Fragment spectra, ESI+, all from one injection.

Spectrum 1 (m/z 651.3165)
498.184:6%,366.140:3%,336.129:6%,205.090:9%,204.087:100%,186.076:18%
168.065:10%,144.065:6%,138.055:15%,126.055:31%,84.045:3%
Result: Fragments with one fitting formula: 168.065 C8H10NO3+, 144.065 C6H10NO3+, 138.055 C7H8NO2+, 126.055 C6H8NO2+. RT 381 s.

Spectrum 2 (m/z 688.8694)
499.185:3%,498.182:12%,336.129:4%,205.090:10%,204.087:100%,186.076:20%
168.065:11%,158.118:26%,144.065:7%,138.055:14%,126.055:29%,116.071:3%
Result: Fragments with one fitting formula: 168.065 C8H10NO3+, 158.118 C8H16NO2+, 144.065 C6H10NO3+, 138.055 C7H8NO2+, 126.055 C6H8NO2+. RT 382 s.

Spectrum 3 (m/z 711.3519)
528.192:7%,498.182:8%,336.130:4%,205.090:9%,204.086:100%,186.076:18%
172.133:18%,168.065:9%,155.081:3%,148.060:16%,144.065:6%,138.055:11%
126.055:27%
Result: Fragments with one fitting formula: 172.133 C9H18NO2+, 168.065 C8H10NO3+, 144.065 C6H10NO3+, 138.055 C7H8NO2+, 126.055 C6H8NO2+. RT 382 s.

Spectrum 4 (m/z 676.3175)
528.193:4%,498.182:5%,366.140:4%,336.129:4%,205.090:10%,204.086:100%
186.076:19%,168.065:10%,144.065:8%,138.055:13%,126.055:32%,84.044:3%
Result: Fragments with one fitting formula: 168.065 C8H10NO3+, 144.065 C6H10NO3+, 138.055 C7H8NO2+, 126.055 C6H8NO2+. RT 382 s.

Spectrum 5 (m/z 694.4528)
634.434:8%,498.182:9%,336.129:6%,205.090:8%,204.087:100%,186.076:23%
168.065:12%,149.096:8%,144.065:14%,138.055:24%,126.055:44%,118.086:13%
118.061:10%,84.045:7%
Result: Fragments with one fitting formula: 168.065 C8H10NO3+, 149.096 C10H13O+, 144.065 C6H10NO3+, 138.055 C7H8NO2+, 126.055 C6H8NO2+, 118.086 C5H12NO2+, 84.045 C4H6NO+. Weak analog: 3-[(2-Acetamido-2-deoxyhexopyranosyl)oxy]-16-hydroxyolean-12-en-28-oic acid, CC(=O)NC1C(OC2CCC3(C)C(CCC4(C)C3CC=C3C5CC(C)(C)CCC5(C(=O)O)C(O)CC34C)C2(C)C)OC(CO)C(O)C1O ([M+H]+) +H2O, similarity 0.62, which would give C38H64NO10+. RT 384 s.

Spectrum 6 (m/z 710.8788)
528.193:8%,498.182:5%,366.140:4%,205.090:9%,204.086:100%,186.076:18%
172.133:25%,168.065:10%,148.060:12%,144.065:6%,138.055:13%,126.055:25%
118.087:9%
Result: Fragments with one fitting formula: 172.133 C9H18NO2+, 168.065 C8H10NO3+, 144.065 C6H10NO3+, 138.055 C7H8NO2+, 126.055 C6H8NO2+, 118.087 C5H12NO2+. RT 385 s.

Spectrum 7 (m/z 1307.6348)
630.224:4%,594.204:3%,528.192:4%,499.185:6%,498.182:27%,366.140:3%
336.129:15% (C13H22NO9+),300.108:5% (C13H18NO7+),205.090:9%,204.086:100% (C8H14NO5+),186.076:14% (C8H12NO4+),168.065:10% (C8H10NO3+)
138.055:6% (C7H8NO2+),126.055:10% (C6H8NO2+)
Result: Ion formula probably C61H99N2O28+. RT 385 s.

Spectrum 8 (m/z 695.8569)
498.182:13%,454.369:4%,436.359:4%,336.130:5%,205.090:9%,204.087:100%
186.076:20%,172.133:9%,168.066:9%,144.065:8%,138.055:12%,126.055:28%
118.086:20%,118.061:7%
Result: Fragments with one fitting formula: 172.133 C9H18NO2+, 168.066 C8H10NO3+, 144.065 C6H10NO3+, 138.055 C7H8NO2+, 126.055 C6H8NO2+, 118.086 C5H12NO2+. RT 385 s.

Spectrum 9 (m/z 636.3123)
498.181:8%,336.129:10% (C13H22NO9+),205.090:7%,204.087:100% (C8H14NO5+),186.076:18% (C8H12NO4+),168.065:11% (C8H10NO3+)
144.066:8% (C6H10NO3+),138.055:12% (C7H8NO2+),126.055:28% (C6H8NO2+),84.045:3%
Result: Ion formula probably C31H46N3O11+. RT 386 s.

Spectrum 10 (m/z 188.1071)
188.107:100% (precursor),118.073:5%,117.070:46% (C9H9+),115.055:18% (C9H7+),91.055:18% (C7H7+)
Result: Ion formula probably C12H14NO+. RT 386 s.

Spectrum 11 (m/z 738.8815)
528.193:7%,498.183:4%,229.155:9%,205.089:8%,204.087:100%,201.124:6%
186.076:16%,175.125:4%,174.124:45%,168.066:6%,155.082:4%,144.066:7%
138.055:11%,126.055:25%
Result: Fragments with one fitting formula: 144.066 C6H10NO3+, 138.055 C7H8NO2+, 126.055 C6H8NO2+. RT 387 s.

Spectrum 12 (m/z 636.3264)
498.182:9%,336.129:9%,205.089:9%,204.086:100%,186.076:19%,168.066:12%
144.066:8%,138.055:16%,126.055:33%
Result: Fragments with one fitting formula: 168.066 C8H10NO3+, 144.066 C6H10NO3+, 138.055 C7H8NO2+, 126.055 C6H8NO2+. RT 388 s.

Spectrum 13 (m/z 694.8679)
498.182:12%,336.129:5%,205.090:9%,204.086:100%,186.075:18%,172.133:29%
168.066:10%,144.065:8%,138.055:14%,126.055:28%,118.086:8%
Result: Fragments with one fitting formula: 172.133 C9H18NO2+, 168.066 C8H10NO3+, 144.065 C6H10NO3+, 138.055 C7H8NO2+, 126.055 C6H8NO2+, 118.086 C5H12NO2+. RT 389 s.

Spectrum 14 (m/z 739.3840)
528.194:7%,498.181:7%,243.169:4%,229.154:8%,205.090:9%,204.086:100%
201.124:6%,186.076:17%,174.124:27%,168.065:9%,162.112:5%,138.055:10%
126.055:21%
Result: Fragments with one fitting formula: 168.065 C8H10NO3+, 162.112 C7H16NO3+, 138.055 C7H8NO2+, 126.055 C6H8NO2+. RT 389 s.

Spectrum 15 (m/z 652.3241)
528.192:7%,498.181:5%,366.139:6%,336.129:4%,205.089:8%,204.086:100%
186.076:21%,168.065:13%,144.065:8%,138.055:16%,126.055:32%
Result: Fragments with one fitting formula: 168.065 C8H10NO3+, 144.065 C6H10NO3+, 138.055 C7H8NO2+, 126.055 C6H8NO2+. RT 390 s.

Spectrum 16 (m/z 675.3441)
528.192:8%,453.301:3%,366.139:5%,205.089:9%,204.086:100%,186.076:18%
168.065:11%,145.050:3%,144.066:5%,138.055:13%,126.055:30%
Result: Fragments with one fitting formula: 144.066 C6H10NO3+, 138.055 C7H8NO2+, 126.055 C6H8NO2+. RT 390 s.

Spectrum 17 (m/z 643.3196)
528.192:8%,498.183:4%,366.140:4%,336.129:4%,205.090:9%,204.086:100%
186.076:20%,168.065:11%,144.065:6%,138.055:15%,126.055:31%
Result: Fragments with one fitting formula: 168.065 C8H10NO3+, 144.065 C6H10NO3+, 138.055 C7H8NO2+, 126.055 C6H8NO2+. RT 392 s.

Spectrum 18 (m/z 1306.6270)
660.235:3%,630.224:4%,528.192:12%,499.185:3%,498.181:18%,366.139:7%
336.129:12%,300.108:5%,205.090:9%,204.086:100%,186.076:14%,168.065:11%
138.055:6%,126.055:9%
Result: Fragments with one fitting formula: 168.065 C8H10NO3+, 138.055 C7H8NO2+, 126.055 C6H8NO2+. RT 396 s.

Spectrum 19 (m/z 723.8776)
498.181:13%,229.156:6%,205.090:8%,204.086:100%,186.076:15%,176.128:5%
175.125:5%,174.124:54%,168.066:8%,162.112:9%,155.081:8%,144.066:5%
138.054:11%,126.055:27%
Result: Fragments with one fitting formula: 168.066 C8H10NO3+, 162.112 C7H16NO3+, 155.081 C7H11N2O2+, 126.055 C6H8NO2+. RT 399 s.

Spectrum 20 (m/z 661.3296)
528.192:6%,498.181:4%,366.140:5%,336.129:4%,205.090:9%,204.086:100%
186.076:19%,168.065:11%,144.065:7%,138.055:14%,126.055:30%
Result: Fragments with one fitting formula: 168.065 C8H10NO3+, 144.065 C6H10NO3+, 138.055 C7H8NO2+, 126.055 C6H8NO2+. RT 402 s.

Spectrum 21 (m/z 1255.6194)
631.228:3%,630.224:13%,594.204:6%,499.186:7%,498.182:37%,468.171:4%
336.129:18% (C13H22NO9+),300.108:4%,205.090:8%,204.086:100% (C8H14NO5+),186.076:16% (C8H12NO4+),168.065:12% (C8H10NO3+)
138.055:7% (C7H8NO2+),126.055:10% (C6H8NO2+)
Result: Tentatively Sarasinoside M2, CC(=O)NC1C(OC2COC(OC3CCC4(C)C5=CCC6(C)C(=C(CCC4C3(C)C)O5)CCC6C(C)CC(=O)C=C(C)C)C(OC3OC(COC4OCC(O)C(O)C4OC4OC(CO)C(O)C(O)C4O)C(O)C(O)C3NC(C)=O)C2O)OC(CO)C(O)C1O or a related isomer (C61H96N2O26, [M+H-H2O]+). RT 404 s.

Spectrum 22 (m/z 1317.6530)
660.234:9%,624.213:10%,529.195:5%,528.192:24%,498.181:6% (C19H32NO14+),366.139:12% (C14H24NO10+)
336.128:5% (C13H22NO9+),300.107:4% (C13H18NO7+),205.089:8%,204.086:100% (C8H14NO5+),186.075:13% (C8H12NO4+),168.065:10% (C8H10NO3+)
138.054:7% (C7H8NO2+),126.054:9% (C6H8NO2+)
Result: [M+H-H2O]+ of C63H102N2O28; probably Sarasinoside H2/I2, COC1CC(C(C)CC(=O)C=C(C)C)C2(C)CCC3(O)C(=C12)CCC1C(C)(C)C(OC2OCC(OC4OC(CO)C(O)C(O)C4NC(C)=O)C(O)C2OC2OC(COC4OC(CO)C(O)C(O)C4OC4OC(CO)C(O)C(O)C4O)C(O)C(O)C2NC(C)=O)CCC13C or a near isomer. Class: Steroids and steroid derivatives. RT 406 s.
Ranked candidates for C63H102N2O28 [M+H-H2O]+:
- 0.11 Sarasinoside H2/I2, COC1CC(C(C)CC(=O)C=C(C)C)C2(C)CCC3(O)C(=C12)CCC1C(C)(C)C(OC2OCC(OC4OC(CO)C(O)C(O)C4NC(C)=O)C(O)C2OC2OC(COC4OC(CO)C(O)C(O)C4OC4OC(CO)C(O)C(O)C4O)C(O)C(O)C2NC(C)=O)CCC13C
- 0.89 not listed

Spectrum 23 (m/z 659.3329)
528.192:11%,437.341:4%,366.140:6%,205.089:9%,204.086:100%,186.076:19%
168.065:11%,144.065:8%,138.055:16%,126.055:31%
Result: Fragments with one fitting formula: 168.065 C8H10NO3+, 144.065 C6H10NO3+, 138.055 C7H8NO2+, 126.055 C6H8NO2+. RT 409 s.

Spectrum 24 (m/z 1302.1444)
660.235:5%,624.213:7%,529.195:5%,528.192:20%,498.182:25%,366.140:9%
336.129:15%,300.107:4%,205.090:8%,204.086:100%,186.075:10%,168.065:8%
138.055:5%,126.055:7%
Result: Fragments with one fitting formula: 168.065 C8H10NO3+, 126.055 C6H8NO2+. RT 410 s.

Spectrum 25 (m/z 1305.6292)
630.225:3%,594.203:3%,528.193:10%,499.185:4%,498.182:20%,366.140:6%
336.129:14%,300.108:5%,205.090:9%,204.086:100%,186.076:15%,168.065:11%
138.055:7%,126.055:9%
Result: Fragments with one fitting formula: 168.065 C8H10NO3+, 138.055 C7H8NO2+, 126.055 C6H8NO2+. RT 411 s.

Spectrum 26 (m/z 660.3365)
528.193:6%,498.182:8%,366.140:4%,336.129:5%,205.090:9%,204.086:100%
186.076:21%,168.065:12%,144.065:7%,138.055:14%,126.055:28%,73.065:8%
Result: Fragments with one fitting formula: 168.065 C8H10NO3+, 144.065 C6H10NO3+, 138.055 C7H8NO2+, 126.055 C6H8NO2+, 73.065 C4H9O+. RT 414 s.

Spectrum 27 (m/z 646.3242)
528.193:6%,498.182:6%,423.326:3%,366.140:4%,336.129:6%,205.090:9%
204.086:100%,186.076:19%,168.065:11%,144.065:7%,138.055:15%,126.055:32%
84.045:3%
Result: Fragments with one fitting formula: 168.065 C8H10NO3+, 144.065 C6H10NO3+, 138.055 C7H8NO2+, 126.055 C6H8NO2+. RT 414 s.

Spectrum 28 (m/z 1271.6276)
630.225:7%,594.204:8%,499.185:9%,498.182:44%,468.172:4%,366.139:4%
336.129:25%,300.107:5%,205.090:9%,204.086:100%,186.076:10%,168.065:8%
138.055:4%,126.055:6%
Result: Fragments with one fitting formula: 168.065 C8H10NO3+, 126.055 C6H8NO2+. RT 422 s.

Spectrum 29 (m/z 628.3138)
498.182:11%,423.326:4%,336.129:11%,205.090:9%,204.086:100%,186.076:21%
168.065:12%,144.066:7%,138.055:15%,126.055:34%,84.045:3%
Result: Fragments with one fitting formula: 168.065 C8H10NO3+, 144.066 C6H10NO3+, 138.055 C7H8NO2+, 126.055 C6H8NO2+. RT 422 s.

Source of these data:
Organism or sample type: Melophlus (sponge)
Setting: Guam
Extract: dichloromethane-methanol (1:1)
Method: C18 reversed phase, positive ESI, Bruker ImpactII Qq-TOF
Material: frozen sponge tissue
Project: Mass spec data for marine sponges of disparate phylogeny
